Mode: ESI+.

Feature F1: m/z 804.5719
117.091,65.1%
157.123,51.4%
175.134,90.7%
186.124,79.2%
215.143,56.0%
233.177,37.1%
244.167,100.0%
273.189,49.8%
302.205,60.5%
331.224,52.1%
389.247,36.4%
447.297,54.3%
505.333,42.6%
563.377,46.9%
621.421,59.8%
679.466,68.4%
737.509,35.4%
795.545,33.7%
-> Not annotated. Observed at 8.7 min.

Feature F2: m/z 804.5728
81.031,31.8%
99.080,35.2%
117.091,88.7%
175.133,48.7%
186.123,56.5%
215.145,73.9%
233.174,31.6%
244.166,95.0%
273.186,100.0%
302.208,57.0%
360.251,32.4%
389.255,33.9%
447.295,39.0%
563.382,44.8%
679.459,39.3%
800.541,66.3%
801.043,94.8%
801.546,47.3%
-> Low-mass fragments fit 117.091 C6H13O2+. Observed at 8.8 min.

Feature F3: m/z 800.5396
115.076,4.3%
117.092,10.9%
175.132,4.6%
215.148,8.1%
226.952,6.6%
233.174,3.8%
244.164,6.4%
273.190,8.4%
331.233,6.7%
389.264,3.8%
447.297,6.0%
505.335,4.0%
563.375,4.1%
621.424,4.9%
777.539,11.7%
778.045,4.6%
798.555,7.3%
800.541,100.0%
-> Ion formula probably C43H79NO10P+. This scan alone may not settle the call. Observed at 8.8 min.

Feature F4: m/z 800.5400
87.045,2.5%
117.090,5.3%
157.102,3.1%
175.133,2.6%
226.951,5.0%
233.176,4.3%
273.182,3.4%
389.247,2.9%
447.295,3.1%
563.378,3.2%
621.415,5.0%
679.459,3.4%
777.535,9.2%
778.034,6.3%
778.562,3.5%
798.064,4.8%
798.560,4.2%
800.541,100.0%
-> Ion formula probably C43H79NO10P+. This scan alone may not settle the call. Observed at 8.8 min.

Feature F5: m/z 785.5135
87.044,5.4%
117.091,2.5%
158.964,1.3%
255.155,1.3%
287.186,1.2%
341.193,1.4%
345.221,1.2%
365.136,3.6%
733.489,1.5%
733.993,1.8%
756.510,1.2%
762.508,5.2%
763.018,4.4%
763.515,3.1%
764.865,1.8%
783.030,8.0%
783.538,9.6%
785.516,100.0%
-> Low-mass fragments fit 117.091 C6H13O2+, 87.044 C4H7O2+. Observed at 8.8 min.

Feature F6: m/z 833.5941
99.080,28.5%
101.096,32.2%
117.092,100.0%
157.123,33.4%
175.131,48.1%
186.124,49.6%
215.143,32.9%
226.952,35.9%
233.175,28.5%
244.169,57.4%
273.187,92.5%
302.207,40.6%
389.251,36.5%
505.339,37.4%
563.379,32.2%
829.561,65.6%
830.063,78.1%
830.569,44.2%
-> Low-mass fragments fit 101.096 C6H13O+, 99.080 C6H11O+. Observed at 8.9 min.

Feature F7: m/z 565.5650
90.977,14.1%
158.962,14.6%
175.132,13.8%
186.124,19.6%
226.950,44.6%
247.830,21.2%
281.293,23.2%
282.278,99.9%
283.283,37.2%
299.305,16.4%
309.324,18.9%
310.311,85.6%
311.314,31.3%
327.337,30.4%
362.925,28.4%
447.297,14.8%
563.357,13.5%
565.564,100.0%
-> Ion formula probably C36H73N2O2+. This scan alone may not settle the call. Observed at 9.0 min.

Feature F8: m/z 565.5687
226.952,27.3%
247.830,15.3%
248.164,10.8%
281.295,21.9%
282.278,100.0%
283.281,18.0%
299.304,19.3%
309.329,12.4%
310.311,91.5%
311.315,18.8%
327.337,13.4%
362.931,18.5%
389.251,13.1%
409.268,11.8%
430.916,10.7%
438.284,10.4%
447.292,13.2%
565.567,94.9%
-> Ion formula probably C36H73N2O2+. This scan alone may not settle the call. Observed at 9.0 min.

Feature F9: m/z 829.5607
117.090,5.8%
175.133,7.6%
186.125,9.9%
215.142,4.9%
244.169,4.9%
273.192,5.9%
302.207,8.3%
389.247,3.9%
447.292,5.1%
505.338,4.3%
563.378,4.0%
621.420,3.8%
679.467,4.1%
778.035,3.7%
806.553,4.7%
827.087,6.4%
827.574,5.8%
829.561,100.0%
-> Unknown. Observed at 9.0 min.

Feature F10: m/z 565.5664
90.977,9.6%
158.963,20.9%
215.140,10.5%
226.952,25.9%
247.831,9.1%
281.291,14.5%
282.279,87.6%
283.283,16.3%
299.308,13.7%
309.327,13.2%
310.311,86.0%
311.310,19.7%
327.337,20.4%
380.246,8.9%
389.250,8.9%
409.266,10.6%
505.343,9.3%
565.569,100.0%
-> Unassigned. Observed at 9.0 min.

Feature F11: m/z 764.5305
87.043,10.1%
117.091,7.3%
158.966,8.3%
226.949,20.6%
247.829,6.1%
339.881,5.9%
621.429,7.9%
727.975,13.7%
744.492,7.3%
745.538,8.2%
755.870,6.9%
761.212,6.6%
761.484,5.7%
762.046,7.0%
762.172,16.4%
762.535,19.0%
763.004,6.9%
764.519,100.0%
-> Low-mass fragments fit 117.091 C6H13O2+, 87.043 C4H7O2+. Observed at 9.0 min.

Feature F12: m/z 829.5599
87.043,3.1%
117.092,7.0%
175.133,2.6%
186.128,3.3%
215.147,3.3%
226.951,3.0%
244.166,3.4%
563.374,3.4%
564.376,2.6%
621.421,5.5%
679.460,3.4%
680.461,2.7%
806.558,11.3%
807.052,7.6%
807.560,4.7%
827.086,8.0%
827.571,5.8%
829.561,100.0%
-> Low-mass fragments fit 87.043 C4H7O2+. Observed at 9.0 min.

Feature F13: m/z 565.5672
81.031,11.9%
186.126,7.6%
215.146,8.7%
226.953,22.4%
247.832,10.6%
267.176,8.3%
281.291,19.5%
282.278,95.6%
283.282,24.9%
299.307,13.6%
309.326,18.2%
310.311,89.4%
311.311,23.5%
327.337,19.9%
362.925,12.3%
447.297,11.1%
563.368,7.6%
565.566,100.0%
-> C36H73N2O2+; most likely C36H72N2O2 as [M+H]+. No structure assigned. Observed at 9.0 min.
Structure candidates for C36H72N2O2 [M+H]+, most likely first: N-[2-(hexadecanoylamino)ethyl]octadecanamide, CCCCCCCCCCCCCCCCCC(=O)NCCNC(=O)CCCCCCCCCCCCCCC (21%) | N-[4-(hexadecanoylamino)butyl]hexadecanamide, CCCCCCCCCCCCCCCC(=O)NCCCCNC(=O)CCCCCCCCCCCCCCC (11%) | not listed (68%)

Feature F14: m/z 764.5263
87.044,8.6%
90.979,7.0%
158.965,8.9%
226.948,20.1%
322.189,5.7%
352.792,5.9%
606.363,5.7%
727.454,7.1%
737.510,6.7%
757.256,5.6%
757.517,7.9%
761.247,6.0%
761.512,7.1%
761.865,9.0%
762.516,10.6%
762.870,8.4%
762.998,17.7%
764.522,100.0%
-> Mass differences fit HCN to 737.510. Ion formula probably C43H75NO8P+. This scan alone may not settle the call. Observed at 9.0 min.

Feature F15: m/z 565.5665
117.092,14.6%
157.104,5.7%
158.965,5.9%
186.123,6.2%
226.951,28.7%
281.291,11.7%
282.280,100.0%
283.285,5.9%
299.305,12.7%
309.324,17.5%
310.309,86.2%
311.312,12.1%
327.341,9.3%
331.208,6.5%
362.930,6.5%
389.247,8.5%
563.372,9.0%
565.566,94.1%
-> The ion is C36H73N2O2+. This scan alone may not settle the call. Observed at 9.0 min.

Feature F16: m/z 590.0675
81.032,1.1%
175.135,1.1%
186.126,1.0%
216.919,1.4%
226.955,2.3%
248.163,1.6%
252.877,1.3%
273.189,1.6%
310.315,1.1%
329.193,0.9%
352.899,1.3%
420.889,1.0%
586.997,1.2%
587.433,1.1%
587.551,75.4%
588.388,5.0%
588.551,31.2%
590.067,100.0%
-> Reads as inorganic or metal-containing ion. This scan alone may not settle the call. Observed at 9.1 min.

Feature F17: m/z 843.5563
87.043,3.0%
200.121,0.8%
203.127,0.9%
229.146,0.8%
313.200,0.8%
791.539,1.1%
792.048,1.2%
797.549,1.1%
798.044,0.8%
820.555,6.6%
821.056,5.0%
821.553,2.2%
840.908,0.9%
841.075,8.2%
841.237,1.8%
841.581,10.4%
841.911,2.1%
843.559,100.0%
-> Mass differences fit CH2O2 to 797.549. Low-mass fragments fit 87.043 C4H7O2+. Observed at 9.2 min.

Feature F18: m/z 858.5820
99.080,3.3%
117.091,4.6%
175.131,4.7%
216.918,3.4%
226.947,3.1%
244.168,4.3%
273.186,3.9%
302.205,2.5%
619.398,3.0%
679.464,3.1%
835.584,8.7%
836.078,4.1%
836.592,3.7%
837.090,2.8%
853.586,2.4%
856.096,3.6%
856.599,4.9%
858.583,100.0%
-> Low-mass fragments fit 117.091 C6H13O2+. Observed at 9.2 min.

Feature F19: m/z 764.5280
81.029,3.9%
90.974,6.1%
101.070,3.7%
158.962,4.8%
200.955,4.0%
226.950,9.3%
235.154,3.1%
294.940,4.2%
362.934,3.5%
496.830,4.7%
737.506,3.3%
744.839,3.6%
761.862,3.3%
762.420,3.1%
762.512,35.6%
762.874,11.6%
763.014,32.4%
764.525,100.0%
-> Low-mass fragments fit 101.070 C4H9N2O+. Observed at 9.2 min.

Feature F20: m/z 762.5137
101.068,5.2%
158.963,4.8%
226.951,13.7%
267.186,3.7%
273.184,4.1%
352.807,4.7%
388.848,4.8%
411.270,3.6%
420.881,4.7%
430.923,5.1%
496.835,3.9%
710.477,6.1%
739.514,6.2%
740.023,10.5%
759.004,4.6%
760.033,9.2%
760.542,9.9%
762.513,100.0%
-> No annotation. Observed at 9.2 min.

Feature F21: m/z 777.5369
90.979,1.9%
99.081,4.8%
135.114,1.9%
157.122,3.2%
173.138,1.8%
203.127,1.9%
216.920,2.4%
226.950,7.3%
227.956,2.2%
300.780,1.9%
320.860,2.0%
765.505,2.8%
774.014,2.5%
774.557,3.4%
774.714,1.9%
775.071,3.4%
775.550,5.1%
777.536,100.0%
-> Low-mass fragments fit 173.138 C7H17N4O+, 157.122 C9H17O2+. Observed at 9.3 min.

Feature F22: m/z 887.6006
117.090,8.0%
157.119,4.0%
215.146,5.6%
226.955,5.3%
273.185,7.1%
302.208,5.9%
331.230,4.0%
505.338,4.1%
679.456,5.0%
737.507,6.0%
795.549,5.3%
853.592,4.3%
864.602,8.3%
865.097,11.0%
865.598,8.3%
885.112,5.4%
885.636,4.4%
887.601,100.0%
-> Low-mass fragments fit 117.090 C6H13O2+. Observed at 9.3 min.

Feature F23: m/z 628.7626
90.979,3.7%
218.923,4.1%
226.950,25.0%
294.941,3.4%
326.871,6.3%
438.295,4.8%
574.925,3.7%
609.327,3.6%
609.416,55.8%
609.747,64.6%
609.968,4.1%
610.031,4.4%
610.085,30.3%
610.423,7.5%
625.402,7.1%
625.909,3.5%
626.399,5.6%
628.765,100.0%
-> Reads as inorganic or metal-containing ion. This scan alone may not settle the call. Observed at 9.4 min.

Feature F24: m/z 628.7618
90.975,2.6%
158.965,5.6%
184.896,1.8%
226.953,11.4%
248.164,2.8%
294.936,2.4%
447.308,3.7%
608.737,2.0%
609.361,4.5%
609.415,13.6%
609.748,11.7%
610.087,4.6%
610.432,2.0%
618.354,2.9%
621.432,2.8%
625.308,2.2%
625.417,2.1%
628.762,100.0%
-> Reads as inorganic or metal-containing ion. This scan alone may not settle the call. Observed at 9.4 min.

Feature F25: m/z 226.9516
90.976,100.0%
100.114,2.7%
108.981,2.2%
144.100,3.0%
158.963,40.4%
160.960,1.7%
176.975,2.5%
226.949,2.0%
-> Likely salt cluster ion: C3HO4F3Na3+. Observed at 9.4 min.

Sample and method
Species: Homo sapiens
Mass spectrometer: maXis
Material: feces
Project: Danone fermentation study
